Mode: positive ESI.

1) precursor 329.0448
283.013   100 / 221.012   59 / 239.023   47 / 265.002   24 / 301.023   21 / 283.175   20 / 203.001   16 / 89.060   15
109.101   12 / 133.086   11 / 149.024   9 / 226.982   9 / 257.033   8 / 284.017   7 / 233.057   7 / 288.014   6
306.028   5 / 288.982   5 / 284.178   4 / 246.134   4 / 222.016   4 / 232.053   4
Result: Small ions: 109.101 C8H13+, 89.060 C4H9O2+. Commonly read as 89.060 (polyethylene glycol unit), though other structures fit. Eluted at 1.5 min.

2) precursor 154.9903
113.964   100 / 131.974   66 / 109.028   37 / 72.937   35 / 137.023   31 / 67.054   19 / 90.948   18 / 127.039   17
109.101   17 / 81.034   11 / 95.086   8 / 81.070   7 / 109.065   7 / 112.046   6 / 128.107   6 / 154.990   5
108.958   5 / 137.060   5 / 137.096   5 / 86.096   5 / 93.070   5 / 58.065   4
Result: Reads as iron adduct ion (FeC4H7N2O+). Eluted at 1.5 min.

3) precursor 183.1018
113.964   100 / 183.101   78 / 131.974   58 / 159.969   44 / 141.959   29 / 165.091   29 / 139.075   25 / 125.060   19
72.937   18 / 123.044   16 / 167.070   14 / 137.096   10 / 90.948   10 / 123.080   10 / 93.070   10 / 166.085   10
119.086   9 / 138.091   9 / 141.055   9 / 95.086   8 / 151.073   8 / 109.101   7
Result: Likely formula C10H14O3 ([M+H]+, ion C10H15O3+). Some main peaks are unassigned, so the spectrum may be mixed. Eluted at 1.5 min.

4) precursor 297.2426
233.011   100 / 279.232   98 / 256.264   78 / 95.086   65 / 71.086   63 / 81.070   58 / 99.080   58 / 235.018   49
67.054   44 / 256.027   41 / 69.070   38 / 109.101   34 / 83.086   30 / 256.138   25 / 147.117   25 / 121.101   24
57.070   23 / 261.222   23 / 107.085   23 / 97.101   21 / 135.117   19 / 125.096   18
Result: Ion formula C18H33O3+; adduct and structure open. Eluted at 1.6 min.
Peaks: m/z 57.070 C4H9+ | m/z 67.054 C5H7+ | m/z 69.070 C5H9+ | m/z 71.086 C5H11+ | m/z 81.070 C6H9+ | m/z 83.086 C6H11+ | m/z 95.086 C7H11+ | m/z 97.101 C7H13+ | m/z 99.080 C6H11O+ | m/z 107.085 C8H11+ | m/z 109.101 C8H13+ | m/z 125.096 C8H13O+ | m/z 135.117 C10H15+ | m/z 147.117 C11H15+ | m/z 261.222 C18H29O+ (2 H2O lost) | m/z 279.232 C18H31O2+ (H2O lost)

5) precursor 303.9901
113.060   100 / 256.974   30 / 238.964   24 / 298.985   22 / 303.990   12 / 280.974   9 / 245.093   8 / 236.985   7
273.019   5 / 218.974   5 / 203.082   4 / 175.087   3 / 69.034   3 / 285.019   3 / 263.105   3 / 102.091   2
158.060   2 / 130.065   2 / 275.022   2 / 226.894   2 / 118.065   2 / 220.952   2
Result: Best ion formula, uncertain: C13H9Cl2NNaO2+. This ion alone may not settle the call. Eluted at 1.5 min.

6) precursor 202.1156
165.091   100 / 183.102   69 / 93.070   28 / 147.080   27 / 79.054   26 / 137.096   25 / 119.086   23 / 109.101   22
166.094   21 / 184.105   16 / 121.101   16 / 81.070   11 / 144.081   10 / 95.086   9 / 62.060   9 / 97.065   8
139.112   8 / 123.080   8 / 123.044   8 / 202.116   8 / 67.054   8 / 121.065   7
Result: Likely formula C10H16O4 ([M+H]+, ion C10H17O4+). What was isolated is the M+1 isotope of that ion. Eluted at 1.5 min.

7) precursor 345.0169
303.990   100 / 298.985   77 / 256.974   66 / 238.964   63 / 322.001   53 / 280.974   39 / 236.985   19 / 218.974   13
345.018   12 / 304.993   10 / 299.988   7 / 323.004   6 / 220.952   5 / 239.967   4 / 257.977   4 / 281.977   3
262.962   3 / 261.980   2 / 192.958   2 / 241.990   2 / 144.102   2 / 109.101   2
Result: Likely inorganic or metal-containing ion. Eluted at 1.6 min.

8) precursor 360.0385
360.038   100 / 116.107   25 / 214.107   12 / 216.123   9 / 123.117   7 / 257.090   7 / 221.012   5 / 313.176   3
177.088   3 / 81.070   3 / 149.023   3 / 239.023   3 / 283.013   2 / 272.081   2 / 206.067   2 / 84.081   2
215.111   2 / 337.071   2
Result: Small ions: 123.117 C9H15+, 116.107 C6H14NO+, 84.081 C5H10N+, 81.070 C6H9+. Eluted at 1.6 min.

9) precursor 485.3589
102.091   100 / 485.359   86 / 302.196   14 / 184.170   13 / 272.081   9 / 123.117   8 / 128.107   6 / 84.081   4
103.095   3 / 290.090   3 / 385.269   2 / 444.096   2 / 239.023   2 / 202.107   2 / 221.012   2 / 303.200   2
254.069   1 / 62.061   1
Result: Likely CC1(C)CC(OC(=O)CCC(=O)OC2CC(C)(C)N(CCO)C(C)(C)C2)CC(C)(C)N1CCO (C26H48N2O6, [M+H]+). Class: Piperidines. Eluted at 1.5 min.
Peaks: m/z 84.081 C5H10N+ tetrahydropyridinium (piperidine type) | m/z 102.091 C5H12NO+ | m/z 123.117 C9H15+ | m/z 128.107 C7H14NO+ | m/z 184.170 C11H22NO+ | m/z 302.196 C15H28NO5+ | m/z 485.359 C26H49N2O6+ precursor
Structure candidates for C26H48N2O6 [M+H]+, most likely first: CC1(C)CC(OC(=O)CCC(=O)OC2CC(C)(C)N(CCO)C(C)(C)C2)CC(C)(C)N1CCO 0.71 | CCON1C(C)(C)CC(OC(=O)CCC(=O)OC2CC(C)(C)N(OCC)C(C)(C)C2)CC1(C)C 0.04 | other 0.25

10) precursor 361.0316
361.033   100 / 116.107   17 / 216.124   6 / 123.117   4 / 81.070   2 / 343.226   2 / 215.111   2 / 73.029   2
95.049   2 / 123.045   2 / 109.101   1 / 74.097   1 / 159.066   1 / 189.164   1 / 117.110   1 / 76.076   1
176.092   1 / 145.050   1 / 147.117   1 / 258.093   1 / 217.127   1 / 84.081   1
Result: Small ions: 159.066 C7H11O4+, 123.117 C9H15+, 116.107 C6H14NO+, 109.101 C8H13+, 95.049 C6H7O+, 81.070 C6H9+, 76.076 C3H10NO+, 74.097 C4H12N+, 73.029 C3H5O2+. Eluted at 1.5 min.

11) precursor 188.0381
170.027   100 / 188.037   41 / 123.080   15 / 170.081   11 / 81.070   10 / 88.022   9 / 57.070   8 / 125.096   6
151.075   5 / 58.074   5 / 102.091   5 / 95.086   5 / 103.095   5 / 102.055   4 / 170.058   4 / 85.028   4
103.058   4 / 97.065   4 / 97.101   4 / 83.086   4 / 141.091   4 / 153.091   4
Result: Precursor loses H2O to 170.027. Small ions: 81.070 C6H9+, 57.070 C4H9+. Ranked ion formulas (unconfirmed): C7H10NO3S+, score 0.45. Eluted at 1.6 min.

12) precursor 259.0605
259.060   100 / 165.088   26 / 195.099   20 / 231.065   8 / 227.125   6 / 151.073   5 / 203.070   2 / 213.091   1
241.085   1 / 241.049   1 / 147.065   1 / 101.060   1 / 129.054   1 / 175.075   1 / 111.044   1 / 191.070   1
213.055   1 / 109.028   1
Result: Ion formula C14H11O5+; adduct and structure open. A better scan would help confirm this. Eluted at 1.6 min.

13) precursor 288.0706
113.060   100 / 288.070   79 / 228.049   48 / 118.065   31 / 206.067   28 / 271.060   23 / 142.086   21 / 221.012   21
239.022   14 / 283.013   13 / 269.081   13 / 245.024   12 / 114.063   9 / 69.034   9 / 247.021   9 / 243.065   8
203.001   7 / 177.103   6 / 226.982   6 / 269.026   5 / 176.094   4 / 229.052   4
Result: Precursor loses C2H4O2 to 228.049. Small ions: 142.086 C7H12NO2+, 118.065 C8H8N+, 113.060 C6H9O2+, 69.034 C4H5O+. Eluted at 1.5 min.

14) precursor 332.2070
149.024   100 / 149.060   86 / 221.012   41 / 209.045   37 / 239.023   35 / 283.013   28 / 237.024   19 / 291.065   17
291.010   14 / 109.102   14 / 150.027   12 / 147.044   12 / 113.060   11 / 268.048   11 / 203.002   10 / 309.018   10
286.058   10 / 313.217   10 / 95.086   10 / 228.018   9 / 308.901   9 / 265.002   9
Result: Best ion formula, uncertain: C16H30NO6+. A better scan would help confirm this. Eluted at 1.5 min.

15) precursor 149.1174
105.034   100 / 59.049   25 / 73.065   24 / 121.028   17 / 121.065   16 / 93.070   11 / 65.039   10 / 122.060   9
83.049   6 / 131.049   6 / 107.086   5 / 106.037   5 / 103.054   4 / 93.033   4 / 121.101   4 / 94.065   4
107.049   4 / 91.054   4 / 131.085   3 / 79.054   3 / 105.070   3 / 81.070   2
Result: Likely formula C7H16O3 ([M+H]+, ion C7H17O3+). Eluted at 1.5 min.

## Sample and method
Sample origin: Alternaria
Instrument: Q Exactive
Study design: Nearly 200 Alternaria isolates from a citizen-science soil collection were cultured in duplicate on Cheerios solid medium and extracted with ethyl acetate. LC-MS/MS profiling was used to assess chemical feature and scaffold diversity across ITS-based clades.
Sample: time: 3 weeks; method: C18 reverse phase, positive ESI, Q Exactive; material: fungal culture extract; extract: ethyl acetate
Project: Chemical and Genetic Fungal Diversity
Repository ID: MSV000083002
